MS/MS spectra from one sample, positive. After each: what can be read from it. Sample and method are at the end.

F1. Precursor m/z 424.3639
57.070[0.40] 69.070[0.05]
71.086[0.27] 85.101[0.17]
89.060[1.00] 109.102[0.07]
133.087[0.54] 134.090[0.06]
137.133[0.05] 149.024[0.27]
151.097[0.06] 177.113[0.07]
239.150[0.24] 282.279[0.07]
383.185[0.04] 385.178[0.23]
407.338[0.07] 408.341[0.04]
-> Likely Laureth-5, CCCCCCCCCCCCOCCOCCOCCOCCOCCO or a close isomer (C22H46O6, [M+NH4]+). Likely class: Organooxygen compounds. Retention 5.5 min.
Chance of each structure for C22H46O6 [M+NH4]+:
- Laureth-5, CCCCCCCCCCCCOCCOCCOCCOCCOCCO 0.73
- none of these 0.27

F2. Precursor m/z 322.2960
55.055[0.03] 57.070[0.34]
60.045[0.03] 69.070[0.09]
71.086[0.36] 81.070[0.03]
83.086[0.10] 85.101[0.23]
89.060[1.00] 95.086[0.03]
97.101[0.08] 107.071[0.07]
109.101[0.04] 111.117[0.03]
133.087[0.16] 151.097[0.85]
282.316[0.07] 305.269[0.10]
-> Likely 2-[2-(2-undecoxyethoxy)ethoxy]ethanol, CCCCCCCCCCCOCCOCCOCCO or a close isomer (C17H36O4, [M+NH4]+). Likely class: Organooxygen compounds. Retention 5.3 min.
Chance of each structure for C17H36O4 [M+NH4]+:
- 2-[2-(2-undecoxyethoxy)ethoxy]ethanol, CCCCCCCCCCCOCCOCCOCCO 0.71
- none of these 0.29

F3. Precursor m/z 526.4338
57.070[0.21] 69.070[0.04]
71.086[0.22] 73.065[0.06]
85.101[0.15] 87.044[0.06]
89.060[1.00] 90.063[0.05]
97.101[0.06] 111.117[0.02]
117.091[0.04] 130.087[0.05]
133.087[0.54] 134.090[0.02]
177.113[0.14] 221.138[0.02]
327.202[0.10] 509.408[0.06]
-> [M+NH4]+ of C27H56O8; a weak lead is CCCCCCCCCCCCCOCCOCCOCCOCCOCCOCCOCCO or something close to it. Likely class: Organooxygen compounds. Retention 5.6 min.
Chance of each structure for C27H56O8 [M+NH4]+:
- CCCCCCCCCCCCCOCCOCCOCCOCCOCCOCCOCCO 0.69
- CC(C)CCCCCCCCCCOCCOCCOCCOCCOCCOCCOCCO 0.04
- none of these 0.27

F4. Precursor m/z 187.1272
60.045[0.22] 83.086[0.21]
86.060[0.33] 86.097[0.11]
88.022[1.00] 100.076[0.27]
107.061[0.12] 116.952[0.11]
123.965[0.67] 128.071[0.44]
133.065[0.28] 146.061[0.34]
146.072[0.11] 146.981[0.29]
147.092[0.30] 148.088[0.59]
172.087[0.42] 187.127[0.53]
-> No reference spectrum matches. No formula scored well. Small ions: 86.097 C5H12N+, 83.086 C6H11+. Retention 5.5 min.

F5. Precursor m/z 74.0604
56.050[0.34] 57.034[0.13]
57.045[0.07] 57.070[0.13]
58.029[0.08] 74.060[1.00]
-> Likely formula C3H7NO ([M+H]+, ion C3H8NO+). Retention 5.4 min.
Chance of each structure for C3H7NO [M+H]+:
- Aminoacetone, CC(=O)CN 0.51
- none of these 0.49

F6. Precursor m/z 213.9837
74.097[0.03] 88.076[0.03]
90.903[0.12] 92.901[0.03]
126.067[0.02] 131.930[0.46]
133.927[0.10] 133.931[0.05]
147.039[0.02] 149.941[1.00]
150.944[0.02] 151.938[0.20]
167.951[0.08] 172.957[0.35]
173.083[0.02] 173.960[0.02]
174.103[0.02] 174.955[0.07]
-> Likely inorganic or metal-containing ion. Retention 5.6 min.

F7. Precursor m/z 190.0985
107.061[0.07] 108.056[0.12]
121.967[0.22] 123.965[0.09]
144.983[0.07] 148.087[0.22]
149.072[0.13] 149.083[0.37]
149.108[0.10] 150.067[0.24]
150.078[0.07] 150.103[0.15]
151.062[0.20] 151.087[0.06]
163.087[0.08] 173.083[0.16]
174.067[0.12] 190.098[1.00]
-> Tentative composition C10H12N3O+. This spectrum alone may not be enough to confirm it. Retention 5.6 min.

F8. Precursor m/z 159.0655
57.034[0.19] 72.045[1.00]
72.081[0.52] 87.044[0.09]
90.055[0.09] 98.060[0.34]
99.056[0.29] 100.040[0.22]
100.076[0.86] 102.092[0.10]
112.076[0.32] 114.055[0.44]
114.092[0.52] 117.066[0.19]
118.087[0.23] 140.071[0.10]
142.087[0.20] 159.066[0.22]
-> Tentative composition C7H11O4+. Much of the strong signal is not assigned to this ion. Retention 5.3 min.

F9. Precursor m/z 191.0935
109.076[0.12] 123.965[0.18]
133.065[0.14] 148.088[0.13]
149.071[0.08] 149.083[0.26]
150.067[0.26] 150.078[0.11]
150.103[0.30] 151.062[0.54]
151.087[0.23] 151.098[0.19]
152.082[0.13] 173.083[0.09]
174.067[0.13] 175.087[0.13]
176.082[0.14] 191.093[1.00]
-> Tentative composition C9H11N4O+. Retention 5.5 min.

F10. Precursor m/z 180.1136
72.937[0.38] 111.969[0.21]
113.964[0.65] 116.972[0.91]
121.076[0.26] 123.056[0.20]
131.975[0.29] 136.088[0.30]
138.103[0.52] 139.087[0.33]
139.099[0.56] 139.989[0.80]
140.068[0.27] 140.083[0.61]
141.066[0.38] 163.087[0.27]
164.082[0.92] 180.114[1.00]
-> Tentative composition C9H14N3O+. This ion alone may not settle the call. Retention 5.5 min.

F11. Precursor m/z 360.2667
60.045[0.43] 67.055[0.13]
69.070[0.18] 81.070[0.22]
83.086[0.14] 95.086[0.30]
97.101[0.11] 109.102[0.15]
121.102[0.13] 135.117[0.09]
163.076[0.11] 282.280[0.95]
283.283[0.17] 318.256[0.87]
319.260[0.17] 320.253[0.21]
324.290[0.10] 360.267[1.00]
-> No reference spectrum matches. No formula scored well. Neutral losses: HCl to 324.290, C2H2O to 318.256. Small ions: 121.102 C9H13+, 109.102 C8H13+, 95.086 C7H11+, 83.086 C6H11+, 81.070 C6H9+, 69.070 C5H9+, 67.055 C5H7+, 60.045 C2H6NO+. Retention 5.4 min.

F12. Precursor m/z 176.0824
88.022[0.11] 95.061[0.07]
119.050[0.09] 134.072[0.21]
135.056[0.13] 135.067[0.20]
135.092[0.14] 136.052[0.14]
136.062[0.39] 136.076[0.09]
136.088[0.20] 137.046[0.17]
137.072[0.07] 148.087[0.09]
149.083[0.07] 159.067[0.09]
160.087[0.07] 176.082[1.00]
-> Tentative composition C9H10N3O+. Retention 5.6 min.

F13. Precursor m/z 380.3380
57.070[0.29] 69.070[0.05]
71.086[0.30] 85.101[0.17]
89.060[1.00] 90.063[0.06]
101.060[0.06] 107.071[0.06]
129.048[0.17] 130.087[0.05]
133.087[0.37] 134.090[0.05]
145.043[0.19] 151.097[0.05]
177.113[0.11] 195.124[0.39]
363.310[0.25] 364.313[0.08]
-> Likely 3,6,9,12-Tetraoxatetracosan-1-ol, CCCCCCCCCCCCOCCOCCOCCOCCO or a close isomer (C20H42O5, [M+NH4]+). Likely class: Organooxygen compounds. Retention 5.5 min.
Chance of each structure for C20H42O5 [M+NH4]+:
- 3,6,9,12-Tetraoxatetracosan-1-ol, CCCCCCCCCCCCOCCOCCOCCOCCO 0.77
- 2-[2-[2-[2-(5-methylundecoxy)ethoxy]ethoxy]ethoxy]ethanol, CCCCCCC(C)CCCCOCCOCCOCCOCCO 0.05
- none of these 0.18

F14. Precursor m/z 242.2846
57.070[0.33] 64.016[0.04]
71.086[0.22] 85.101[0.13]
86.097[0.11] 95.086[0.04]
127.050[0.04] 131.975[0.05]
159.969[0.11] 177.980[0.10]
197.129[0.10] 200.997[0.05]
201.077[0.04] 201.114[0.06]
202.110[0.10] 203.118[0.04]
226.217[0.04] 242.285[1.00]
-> The ion is C16H36N+. Retention 5.4 min.

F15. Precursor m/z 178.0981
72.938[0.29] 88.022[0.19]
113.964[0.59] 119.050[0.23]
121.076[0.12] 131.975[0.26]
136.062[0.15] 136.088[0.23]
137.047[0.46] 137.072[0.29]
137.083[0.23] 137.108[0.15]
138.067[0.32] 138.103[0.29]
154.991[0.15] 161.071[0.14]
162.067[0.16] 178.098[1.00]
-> Tentative composition C9H12N3O+. This spectrum alone may not be enough to confirm it. Retention 5.6 min.

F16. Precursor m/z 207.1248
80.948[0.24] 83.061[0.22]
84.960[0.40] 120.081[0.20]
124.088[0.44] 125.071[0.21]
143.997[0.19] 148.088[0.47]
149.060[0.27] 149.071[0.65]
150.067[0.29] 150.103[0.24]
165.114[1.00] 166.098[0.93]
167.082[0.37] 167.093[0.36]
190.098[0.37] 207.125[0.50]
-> The ion is C10H15N4O+. A better scan would help confirm this. Retention 5.6 min.

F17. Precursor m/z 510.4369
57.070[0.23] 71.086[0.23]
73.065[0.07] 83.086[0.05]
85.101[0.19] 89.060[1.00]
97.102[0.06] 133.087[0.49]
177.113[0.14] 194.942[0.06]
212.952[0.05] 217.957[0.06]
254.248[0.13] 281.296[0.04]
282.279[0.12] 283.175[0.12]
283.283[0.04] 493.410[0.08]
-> Tentative composition C27H60NO7+. Retention 5.8 min.
Chance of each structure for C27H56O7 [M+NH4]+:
- CCCCCCCCCCCCCCCOCCOCCOCCOCCOCCOCCO 0.50
- none of these 0.50

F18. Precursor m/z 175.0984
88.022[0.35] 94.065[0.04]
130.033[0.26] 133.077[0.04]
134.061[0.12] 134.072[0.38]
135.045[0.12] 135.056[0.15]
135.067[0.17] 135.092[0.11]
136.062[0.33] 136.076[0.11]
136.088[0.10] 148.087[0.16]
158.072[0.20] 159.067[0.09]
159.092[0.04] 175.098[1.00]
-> Tentative composition C9H11N4+. This spectrum alone may not be enough to confirm it. Retention 5.4 min.

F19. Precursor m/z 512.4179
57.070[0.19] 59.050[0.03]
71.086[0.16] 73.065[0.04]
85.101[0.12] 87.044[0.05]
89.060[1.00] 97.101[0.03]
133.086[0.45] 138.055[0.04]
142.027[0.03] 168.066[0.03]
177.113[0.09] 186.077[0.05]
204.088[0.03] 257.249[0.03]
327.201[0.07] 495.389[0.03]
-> [M+NH4]+ of C26H54O8; a weak lead is Dodecylheptaglycol, CCCCCCCCCCCCOCCOCCOCCOCCOCCOCCOCCO or something close to it. Likely class: Organooxygen compounds. Retention 5.5 min.
Chance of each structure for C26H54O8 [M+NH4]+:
- Dodecylheptaglycol, CCCCCCCCCCCCOCCOCCOCCOCCOCCOCCOCCO 0.52
- none of these 0.48

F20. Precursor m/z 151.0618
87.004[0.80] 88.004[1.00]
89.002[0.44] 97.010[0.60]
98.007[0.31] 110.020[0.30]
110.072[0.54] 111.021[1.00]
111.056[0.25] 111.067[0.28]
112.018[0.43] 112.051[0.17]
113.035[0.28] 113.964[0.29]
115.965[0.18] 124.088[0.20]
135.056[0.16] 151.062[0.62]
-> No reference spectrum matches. No formula scored well. Small ions: 111.067 C4H7N4+. Retention 5.4 min.

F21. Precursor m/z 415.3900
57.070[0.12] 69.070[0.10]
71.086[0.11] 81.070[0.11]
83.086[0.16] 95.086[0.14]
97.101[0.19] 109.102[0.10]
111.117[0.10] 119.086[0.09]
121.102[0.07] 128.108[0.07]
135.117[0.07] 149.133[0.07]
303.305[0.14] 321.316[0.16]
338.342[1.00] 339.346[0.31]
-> Tentative composition C24H51N2O3+. Retention 5.8 min.

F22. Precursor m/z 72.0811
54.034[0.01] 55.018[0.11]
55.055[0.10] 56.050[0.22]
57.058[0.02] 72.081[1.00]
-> Tentative composition C4H10N+. This spectrum alone may not be enough to confirm it. Retention 5.4 min.
Chance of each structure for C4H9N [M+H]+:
- Pyrrolidine, C1CCNC1 0.20
- 3-Buten-1-amine, C=CCCN 0.04
- none of these 0.76

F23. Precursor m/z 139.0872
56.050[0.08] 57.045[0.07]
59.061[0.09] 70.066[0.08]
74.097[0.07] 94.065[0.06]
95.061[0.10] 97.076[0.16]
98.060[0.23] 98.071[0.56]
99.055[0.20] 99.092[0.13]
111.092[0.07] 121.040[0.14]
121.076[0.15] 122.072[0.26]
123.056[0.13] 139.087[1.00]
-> Tentative composition C7H11N2O+. Retention 5.6 min.

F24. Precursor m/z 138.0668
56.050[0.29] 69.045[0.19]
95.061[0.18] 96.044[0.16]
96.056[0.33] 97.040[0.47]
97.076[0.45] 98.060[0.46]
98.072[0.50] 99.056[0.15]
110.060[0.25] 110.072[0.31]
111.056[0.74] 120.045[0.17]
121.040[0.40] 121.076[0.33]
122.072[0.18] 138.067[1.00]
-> Tentative composition C6H8N3O+. Retention 5.7 min.

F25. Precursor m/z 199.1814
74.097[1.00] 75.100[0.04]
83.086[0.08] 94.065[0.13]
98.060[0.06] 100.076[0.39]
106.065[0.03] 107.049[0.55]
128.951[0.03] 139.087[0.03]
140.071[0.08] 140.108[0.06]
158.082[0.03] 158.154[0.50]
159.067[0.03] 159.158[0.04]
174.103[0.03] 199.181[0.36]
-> Tentative composition C11H23N2O+. Likely class: Organic carbonic acids and derivatives. Retention 5.7 min.

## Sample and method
Instrument: Q Exactive
Study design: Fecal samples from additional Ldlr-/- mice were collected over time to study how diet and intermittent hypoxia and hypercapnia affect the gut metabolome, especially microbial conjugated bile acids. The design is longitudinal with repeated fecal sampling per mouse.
Run details: run type: blank; method: blank injection
Study: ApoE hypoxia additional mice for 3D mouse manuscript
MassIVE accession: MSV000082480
